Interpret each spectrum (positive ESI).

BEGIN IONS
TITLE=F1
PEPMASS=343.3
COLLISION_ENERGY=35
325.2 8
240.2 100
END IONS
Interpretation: Composition C19H39N2O3+; not identified further. This scan alone may not settle the call. tR 1850 s.

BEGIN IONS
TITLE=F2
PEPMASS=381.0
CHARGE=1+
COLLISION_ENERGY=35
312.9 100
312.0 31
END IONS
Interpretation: Reads as inorganic or metal-containing ion. This scan alone may not settle the call. tR 1844 s.

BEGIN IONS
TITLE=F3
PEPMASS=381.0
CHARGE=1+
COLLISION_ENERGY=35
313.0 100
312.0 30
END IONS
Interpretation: Reads as inorganic or metal-containing ion. tR 1906 s.

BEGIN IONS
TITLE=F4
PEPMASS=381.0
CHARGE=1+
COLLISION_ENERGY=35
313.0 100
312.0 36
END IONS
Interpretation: Reads as inorganic or metal-containing ion. This scan alone may not settle the call. tR 1899 s.

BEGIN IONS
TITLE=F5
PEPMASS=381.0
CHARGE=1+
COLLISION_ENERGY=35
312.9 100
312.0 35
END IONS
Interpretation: Reads as inorganic or metal-containing ion. This scan alone may not settle the call. tR 1927 s.

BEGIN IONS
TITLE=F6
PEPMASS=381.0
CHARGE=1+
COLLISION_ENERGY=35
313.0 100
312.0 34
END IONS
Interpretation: Reads as inorganic or metal-containing ion. This scan alone may not settle the call. tR 1967 s.

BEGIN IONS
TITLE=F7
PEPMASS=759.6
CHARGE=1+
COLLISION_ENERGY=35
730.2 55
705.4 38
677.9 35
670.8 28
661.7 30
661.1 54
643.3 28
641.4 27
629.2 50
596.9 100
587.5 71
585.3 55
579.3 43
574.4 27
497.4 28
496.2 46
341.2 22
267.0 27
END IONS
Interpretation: Best ion formula, uncertain: C42H81NO8P+. The selected precursor is its M+1 isotope peak. tR 1856 s.

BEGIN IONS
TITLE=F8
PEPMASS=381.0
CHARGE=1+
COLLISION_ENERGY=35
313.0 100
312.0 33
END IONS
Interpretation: Reads as inorganic or metal-containing ion. This scan alone may not settle the call. tR 1897 s.

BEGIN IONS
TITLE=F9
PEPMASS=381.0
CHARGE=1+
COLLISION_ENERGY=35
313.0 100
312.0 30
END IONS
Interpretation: Reads as inorganic or metal-containing ion. This scan alone may not settle the call. tR 1931 s.

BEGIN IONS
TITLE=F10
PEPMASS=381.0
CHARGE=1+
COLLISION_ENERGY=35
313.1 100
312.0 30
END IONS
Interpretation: Reads as inorganic or metal-containing ion. This scan alone may not settle the call. tR 1867 s.

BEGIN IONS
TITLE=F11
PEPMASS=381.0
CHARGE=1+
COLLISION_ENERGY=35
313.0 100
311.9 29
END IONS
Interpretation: Reads as inorganic or metal-containing ion. tR 1876 s.

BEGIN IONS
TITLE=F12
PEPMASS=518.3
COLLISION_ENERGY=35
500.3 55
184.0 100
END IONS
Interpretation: Best ion formula, uncertain: C26H49NO7P+. This scan alone may not settle the call. tR 2152 s.

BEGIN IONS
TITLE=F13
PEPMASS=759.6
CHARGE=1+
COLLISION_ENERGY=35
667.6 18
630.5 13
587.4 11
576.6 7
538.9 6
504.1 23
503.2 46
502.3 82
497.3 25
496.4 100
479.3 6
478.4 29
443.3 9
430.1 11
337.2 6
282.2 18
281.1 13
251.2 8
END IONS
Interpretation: Best ion formula, uncertain: C42H81NO8P+. The selected precursor is its M+1 isotope peak. tR 1983 s.

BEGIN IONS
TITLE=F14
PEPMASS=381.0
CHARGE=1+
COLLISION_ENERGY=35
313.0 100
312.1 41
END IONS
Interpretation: Reads as inorganic or metal-containing ion. This scan alone may not settle the call. tR 1921 s.

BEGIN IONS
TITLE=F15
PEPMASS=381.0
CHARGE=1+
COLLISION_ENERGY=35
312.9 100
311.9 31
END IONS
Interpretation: Reads as inorganic or metal-containing ion. This scan alone may not settle the call. tR 1908 s.

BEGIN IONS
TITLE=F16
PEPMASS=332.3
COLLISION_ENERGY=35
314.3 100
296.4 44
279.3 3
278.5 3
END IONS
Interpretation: Composition C19H42NO3+; not identified further. This scan alone may not settle the call. tR 1980 s.

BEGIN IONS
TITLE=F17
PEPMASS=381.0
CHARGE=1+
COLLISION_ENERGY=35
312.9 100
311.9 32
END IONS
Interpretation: Reads as inorganic or metal-containing ion. This scan alone may not settle the call. tR 1854 s.

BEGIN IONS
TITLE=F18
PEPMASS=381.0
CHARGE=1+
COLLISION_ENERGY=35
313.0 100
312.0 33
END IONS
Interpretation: Reads as inorganic or metal-containing ion. This scan alone may not settle the call. tR 1934 s.

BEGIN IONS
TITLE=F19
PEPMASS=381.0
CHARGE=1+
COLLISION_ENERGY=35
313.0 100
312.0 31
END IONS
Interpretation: Reads as inorganic or metal-containing ion. This scan alone may not settle the call. tR 1925 s.

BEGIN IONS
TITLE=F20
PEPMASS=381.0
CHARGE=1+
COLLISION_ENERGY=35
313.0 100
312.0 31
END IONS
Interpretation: Reads as inorganic or metal-containing ion. This scan alone may not settle the call. tR 1882 s.

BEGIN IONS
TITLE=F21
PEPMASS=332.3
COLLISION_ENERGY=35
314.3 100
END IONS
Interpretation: Composition C19H42NO3+; not identified further. This scan alone may not settle the call. tR 1978 s.

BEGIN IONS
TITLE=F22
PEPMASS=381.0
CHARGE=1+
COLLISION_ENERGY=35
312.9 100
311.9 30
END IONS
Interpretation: Reads as inorganic or metal-containing ion. This scan alone may not settle the call. tR 1914 s.

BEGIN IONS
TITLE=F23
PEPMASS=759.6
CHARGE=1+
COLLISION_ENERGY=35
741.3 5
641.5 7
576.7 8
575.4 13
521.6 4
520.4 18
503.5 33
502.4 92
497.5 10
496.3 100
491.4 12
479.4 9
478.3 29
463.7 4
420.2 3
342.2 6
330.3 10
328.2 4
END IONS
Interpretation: Best ion formula, uncertain: C42H81NO8P+. The selected precursor is its M+1 isotope peak. tR 2018 s.

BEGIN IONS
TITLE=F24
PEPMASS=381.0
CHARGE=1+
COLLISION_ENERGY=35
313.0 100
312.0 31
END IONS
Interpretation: Reads as inorganic or metal-containing ion. This scan alone may not settle the call. tR 1846 s.

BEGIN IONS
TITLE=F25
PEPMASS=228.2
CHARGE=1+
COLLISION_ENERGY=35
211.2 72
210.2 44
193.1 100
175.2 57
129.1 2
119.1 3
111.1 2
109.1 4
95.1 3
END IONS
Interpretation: Best ion formula, uncertain: C13H26NO2+. tR 1979 s.

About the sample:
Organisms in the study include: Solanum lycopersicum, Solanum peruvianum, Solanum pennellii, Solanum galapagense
MS platform: LTQ-FT (Thermo Fisher Scientific)
Sample metadata: cultivar: LA3858; tissue: fruit; organism: Solanum peruvianum
Study: Comparison of fruit metabolites among tomato varieties 2
